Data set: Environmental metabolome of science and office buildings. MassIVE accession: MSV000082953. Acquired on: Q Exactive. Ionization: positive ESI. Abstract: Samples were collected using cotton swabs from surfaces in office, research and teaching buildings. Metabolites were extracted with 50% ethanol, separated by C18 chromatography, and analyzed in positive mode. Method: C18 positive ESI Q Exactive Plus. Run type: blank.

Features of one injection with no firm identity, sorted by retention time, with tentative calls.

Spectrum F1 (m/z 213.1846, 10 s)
55.0545;48.7[C4H7+] 57.0701;48.4[C4H9+] 69.0698;100.0[C5H9+] 71.0854;26.4[C5H11+] 81.0699;47.9[C6H9+] 83.0854;73.6[C6H11+] 88.0755;81.1 93.0698;30.7[C7H9+] 95.0853;52.6[C7H11+] 97.1011;47.9[C7H13+] 107.0853;44.9[C8H11+] 125.0231;34.3 125.0594;30.2 125.0959;27.8[C8H13O+ (loss of C5H12O)] 153.0546;59.9 153.0908;88.8 167.0699;50.4 195.1011;44.7
Annotation: Likely formula C13H24O2 ([M+H]+, ion C13H25O2+).

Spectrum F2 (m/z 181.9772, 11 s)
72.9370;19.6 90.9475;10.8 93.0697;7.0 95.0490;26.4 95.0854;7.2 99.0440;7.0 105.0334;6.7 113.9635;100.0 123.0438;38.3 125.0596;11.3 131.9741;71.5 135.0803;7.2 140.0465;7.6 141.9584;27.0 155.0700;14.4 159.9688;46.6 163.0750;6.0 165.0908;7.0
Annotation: Likely iron adduct ion: FeC5H6N2O2+.

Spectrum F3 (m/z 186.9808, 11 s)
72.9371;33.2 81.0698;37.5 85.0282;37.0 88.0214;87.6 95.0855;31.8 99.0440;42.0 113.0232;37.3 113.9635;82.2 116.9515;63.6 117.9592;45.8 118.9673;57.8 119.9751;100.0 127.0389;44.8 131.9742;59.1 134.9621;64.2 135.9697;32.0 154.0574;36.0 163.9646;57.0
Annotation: Reads as inorganic or metal-containing ion.

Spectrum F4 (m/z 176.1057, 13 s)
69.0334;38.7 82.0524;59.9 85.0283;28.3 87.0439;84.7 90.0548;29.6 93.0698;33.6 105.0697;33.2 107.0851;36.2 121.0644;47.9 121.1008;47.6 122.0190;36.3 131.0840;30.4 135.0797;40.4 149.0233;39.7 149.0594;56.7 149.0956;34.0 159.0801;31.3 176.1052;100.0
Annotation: Mass differences fit NH3 to 159.0801, HCN to 149.0956, CH3NO to 131.0840. Low-mass fragments fit 149.0956 C10H13O+, 121.1008 C9H13+, 121.0644 C8H9O+, 107.0851 C8H11+, 105.0697 C8H9+, 93.0698 C7H9+, 69.0334 C4H5O+.

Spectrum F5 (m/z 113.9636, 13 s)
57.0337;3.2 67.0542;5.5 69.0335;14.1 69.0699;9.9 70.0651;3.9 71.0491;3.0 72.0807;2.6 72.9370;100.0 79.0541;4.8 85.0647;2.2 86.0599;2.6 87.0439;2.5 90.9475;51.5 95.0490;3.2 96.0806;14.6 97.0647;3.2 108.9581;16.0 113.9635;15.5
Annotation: Likely iron adduct ion: FeC2H4NO+.

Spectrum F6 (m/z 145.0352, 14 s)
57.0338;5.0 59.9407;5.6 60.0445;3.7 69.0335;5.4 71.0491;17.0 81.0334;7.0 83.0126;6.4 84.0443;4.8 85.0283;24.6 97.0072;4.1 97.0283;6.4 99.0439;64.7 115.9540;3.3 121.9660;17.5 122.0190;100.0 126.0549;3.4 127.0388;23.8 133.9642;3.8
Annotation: Low-mass fragments fit 99.0439 C5H7O2+, 97.0283 C5H5O2+, 85.0283 C4H5O2+, 83.0126 C4H3O2+, 81.0334 C5H5O+, 71.0491 C4H7O+, 69.0335 C4H5O+.

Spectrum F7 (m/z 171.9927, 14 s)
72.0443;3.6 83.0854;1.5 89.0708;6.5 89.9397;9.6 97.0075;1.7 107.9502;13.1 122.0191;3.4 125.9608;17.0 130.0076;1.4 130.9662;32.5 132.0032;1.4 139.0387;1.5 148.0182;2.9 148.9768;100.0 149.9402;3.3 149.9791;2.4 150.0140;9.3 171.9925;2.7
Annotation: Reads as inorganic or metal-containing ion.

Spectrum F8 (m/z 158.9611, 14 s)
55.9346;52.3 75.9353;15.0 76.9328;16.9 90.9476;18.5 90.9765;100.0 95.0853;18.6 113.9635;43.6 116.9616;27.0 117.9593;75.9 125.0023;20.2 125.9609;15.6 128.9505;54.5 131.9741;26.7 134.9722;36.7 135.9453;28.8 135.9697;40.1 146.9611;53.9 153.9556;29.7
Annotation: Reads as inorganic or metal-containing ion.

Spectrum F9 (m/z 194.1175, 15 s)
58.0653;13.1[C3H8N+] 89.0595;3.0 102.0219;0.8 105.0698;0.8 107.0489;1.6[C7H7O+ (loss of C4H9NO)] 109.9586;0.8 125.0593;0.9 130.0165;5.9 133.0646;1.2 133.0855;0.8 135.0438;39.3[C8H7O2+ (loss of C3H9N)] 136.0472;1.8 138.0657;0.8 148.0269;1.8 153.0543;1.2 161.0593;1.5 163.0386;1.0 194.1172;100.0[C11H16NO2+ precursor]
Annotation: Tentatively (4-carboxyphenyl)methyl-trimethylazanium, C[N+](C)(C)Cc1ccc(C(=O)O)cc1 or a related isomer (C11H16NO2, [M]+).
Ranked candidates for C11H16NO2 [M]+: (4-carboxyphenyl)methyl-trimethylazanium, C[N+](C)(C)Cc1ccc(C(=O)O)cc1 (0.33); (3-carboxyphenyl)methyl-trimethylazanium, C[N+](C)(C)Cc1cccc(C(=O)O)c1 (0.06); other (0.61)

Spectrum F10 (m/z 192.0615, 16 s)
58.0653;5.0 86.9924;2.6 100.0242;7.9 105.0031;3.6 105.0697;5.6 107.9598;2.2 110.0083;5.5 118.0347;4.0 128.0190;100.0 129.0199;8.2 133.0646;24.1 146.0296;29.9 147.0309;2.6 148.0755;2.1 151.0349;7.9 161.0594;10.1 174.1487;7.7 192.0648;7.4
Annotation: Low-mass fragments fit 58.0653 C3H8N+.

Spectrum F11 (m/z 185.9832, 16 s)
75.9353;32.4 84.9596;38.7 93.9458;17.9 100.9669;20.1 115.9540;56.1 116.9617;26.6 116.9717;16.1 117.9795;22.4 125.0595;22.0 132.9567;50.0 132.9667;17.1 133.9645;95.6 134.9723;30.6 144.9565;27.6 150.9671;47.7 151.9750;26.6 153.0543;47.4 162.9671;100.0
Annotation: Reads as inorganic or metal-containing ion.

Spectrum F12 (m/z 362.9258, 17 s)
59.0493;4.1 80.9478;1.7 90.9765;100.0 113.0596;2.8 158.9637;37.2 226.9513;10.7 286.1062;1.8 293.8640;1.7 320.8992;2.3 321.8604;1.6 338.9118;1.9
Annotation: Likely salt cluster ion: C5H5O10Na6+.

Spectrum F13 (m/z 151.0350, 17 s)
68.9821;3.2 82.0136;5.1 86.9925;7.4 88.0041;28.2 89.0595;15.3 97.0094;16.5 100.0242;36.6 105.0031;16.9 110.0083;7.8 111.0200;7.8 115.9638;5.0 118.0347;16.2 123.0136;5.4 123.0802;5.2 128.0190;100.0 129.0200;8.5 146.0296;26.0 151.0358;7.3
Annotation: Likely magnesium adduct ion: MgC5H7N2O2+. A better scan would help confirm this.

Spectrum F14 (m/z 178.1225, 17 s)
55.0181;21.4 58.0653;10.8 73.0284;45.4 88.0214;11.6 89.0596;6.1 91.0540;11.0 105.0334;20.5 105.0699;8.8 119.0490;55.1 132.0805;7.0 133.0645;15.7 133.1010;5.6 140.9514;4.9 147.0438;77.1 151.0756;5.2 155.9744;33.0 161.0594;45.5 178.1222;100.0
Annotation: Ion formula C11H16NO+; adduct and structure open.

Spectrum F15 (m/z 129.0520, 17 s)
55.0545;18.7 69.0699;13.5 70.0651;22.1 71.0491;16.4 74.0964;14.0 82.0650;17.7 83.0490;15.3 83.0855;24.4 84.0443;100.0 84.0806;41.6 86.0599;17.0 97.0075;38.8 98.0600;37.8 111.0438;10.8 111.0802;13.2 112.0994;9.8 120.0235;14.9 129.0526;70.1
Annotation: Low-mass fragments fit 84.0443 C4H6NO+.

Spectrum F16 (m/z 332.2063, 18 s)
90.9764;1.2 105.0333;8.3[C7H5O+] 113.0593;3.8 132.9870;1.2 133.9820;1.7 135.0027;13.7 149.0595;100.0[C9H9O2+] 150.0630;4.2 218.8674;1.1 229.8914;6.1 236.9654;1.3 239.8768;1.3 257.8861;2.2 267.8709;9.7 285.8807;7.4 301.0160;1.5 308.8994;5.5 314.0840;4.7
Annotation: Tentative composition C16H30NO6+. This spectrum alone may not be enough to confirm it.

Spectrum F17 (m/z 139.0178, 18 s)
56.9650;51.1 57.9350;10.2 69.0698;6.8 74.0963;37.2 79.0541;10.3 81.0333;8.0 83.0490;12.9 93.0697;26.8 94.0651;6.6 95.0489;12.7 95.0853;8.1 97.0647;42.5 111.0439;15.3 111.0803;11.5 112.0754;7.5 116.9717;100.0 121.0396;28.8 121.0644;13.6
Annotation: Unassigned.

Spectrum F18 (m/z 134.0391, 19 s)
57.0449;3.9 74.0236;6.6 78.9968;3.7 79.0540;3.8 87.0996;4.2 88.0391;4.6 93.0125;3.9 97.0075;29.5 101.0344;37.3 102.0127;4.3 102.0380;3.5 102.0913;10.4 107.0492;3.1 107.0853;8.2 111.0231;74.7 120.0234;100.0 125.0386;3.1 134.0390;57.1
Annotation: Unassigned.

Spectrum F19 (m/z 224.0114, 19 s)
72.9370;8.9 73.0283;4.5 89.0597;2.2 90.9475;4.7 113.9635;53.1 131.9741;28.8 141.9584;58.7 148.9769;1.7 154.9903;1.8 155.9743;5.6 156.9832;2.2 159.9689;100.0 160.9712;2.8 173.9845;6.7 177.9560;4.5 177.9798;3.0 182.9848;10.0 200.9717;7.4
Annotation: Reads as inorganic or metal-containing ion.

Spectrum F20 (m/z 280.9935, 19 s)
87.0439;2.1 99.0439;1.9 104.1068;2.7 202.9113;3.6 220.9220;2.4 221.0180;4.0 230.9069;3.2 234.9511;52.1[C4H4NaO8S+ (loss of C2H6O)] 235.9509;2.8 248.9669;100.0[C5H6NaO8S+ (loss of CH4O)] 249.9668;7.2 252.9621;6.1[C4H6NaO9S+ (loss of C2H4)] 257.9672;4.8 258.9013;9.8 262.9825;14.1[C6H8NaO8S+ (loss of H2O)] 266.9774;11.5[C5H8NaO9S+ (loss of CH2)] 271.9834;2.1 280.9927;2.1[C6H10NaO9S+ precursor]
Annotation: Tentative composition C6H10NaO9S+.

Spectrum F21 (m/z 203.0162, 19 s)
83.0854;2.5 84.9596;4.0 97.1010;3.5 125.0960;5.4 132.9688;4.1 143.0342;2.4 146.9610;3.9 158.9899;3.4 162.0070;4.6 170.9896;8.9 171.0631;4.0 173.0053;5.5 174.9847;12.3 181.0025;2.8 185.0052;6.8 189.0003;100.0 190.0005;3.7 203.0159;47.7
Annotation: Likely calcium adduct ion: CaC5H11N2O2S+.

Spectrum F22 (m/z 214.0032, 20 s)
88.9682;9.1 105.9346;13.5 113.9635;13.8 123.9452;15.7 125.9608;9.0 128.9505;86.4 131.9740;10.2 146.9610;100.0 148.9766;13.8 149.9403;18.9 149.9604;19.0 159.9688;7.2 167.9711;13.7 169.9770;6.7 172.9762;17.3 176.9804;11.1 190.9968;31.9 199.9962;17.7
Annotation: Reads as inorganic or metal-containing ion.

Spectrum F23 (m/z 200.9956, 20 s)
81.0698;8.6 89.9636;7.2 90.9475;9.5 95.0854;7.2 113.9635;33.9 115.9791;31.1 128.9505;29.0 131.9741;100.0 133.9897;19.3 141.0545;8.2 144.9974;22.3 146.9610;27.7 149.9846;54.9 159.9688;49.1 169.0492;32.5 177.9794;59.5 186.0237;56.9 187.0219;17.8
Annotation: Likely iron adduct ion: FeC5H9N2O3+.

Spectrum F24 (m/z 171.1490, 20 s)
55.0545;5.1[C4H7+] 56.9650;5.3 69.0699;5.4[C5H9+] 72.0443;36.8[C3H6NO+ (loss of C6H13N)] 83.0854;11.4[C6H11+ (loss of C3H8N2O)] 88.9526;6.1 89.0708;65.2[C3H9N2O+ (loss of C6H10)] 93.0698;5.3[C7H9+ (loss of C2H10N2O)] 97.0075;7.7 107.0854;6.1[C8H11+ (loss of CH8N2O)] 111.0439;9.5 111.0803;5.3[C7H11O+ (loss of C2H8N2)] 130.0078;6.4 139.0388;14.6 148.0182;14.5 148.9769;11.1 153.0908;5.6 171.1490;100.0[C9H19N2O+ precursor]
Annotation: Likely formula C9H18N2O ([M+H]+, ion C9H19N2O+).
Ranked candidates for C9H18N2O [M+H]+: 3-Cyclohexyl-1,1-dimethylurea, CN(C)C(=O)NC1CCCCC1 (0.46); other (0.54)

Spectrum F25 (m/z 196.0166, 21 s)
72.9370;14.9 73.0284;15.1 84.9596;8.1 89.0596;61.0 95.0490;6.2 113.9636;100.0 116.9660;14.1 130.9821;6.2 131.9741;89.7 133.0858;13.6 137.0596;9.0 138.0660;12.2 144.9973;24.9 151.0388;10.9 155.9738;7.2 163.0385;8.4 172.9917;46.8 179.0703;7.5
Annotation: Reads as metal adduct ion.
